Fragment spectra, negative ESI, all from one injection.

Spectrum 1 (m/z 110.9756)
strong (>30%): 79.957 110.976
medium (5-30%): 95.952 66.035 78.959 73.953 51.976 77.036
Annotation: Probably not a sample metabolite as such: magnesium adduct ion, MgC3H3OS-. The spectrum may be mixed. Retention time: 13.3 min. Collision energy 35.

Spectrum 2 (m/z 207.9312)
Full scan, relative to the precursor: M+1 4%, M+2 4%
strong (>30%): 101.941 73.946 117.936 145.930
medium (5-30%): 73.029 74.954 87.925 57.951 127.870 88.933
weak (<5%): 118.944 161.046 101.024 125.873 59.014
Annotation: Likely inorganic or metal-containing ion. Retention time: 13.3 min. Collision energy 35.

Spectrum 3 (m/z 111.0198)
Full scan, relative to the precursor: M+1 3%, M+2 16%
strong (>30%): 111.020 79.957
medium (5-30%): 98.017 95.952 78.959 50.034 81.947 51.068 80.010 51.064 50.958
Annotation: Likely inorganic or metal-containing ion. Retention time: 13.3 min. Collision energy 35.

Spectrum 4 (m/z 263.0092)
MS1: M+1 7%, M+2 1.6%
strong (>30%): 199.037 62.964 80.974 [H2O3P-]
medium (5-30%): 263.009 [C5H13O8P2- (precursor)] 244.998 [C5H11O7P2-] 104.929
weak (<5%): 78.959 [O3P-] 181.028 132.935 244.877
Annotation: Tentative composition C5H13O8P2-. Retention time: 13.3 min. Collision energy 35.

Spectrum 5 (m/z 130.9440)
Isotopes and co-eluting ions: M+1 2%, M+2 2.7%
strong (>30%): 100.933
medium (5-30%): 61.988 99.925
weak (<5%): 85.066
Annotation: Likely inorganic or metal-containing ion. Retention time: 13.3 min. Collision energy 35.

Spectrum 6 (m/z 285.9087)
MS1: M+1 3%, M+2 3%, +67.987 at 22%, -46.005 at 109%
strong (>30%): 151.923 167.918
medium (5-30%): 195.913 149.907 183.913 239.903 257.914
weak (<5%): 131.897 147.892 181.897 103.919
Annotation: Likely inorganic or metal-containing ion. Retention time: 13.3 min. Collision energy 35.

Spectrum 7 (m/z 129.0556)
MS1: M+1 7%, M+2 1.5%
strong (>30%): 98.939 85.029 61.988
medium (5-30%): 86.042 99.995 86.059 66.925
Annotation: Tentative composition C6H9O3-. Some main peaks are unassigned, so the spectrum may be mixed. Retention time: 13.3 min. Collision energy 35.

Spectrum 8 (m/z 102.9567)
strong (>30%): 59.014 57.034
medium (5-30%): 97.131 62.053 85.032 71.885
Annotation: Unknown. The spectrum may be mixed. Retention time: 13.3 min. Collision energy 35.

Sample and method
Sample origin: Homo sapiens
Mass spectrometer: Thermo Fusion Tribrid Orbitrap
Treatment: before FMT-AID
Material: colon biopsy
Clinical group: ulcerative colitis
Sample: factor: Pre-FMT; sample source: Biopsy; chromatography: Reversed phase; ACQUITY UPLC CSH C18 (100 x 1 mm, 1.7 um)
Dataset: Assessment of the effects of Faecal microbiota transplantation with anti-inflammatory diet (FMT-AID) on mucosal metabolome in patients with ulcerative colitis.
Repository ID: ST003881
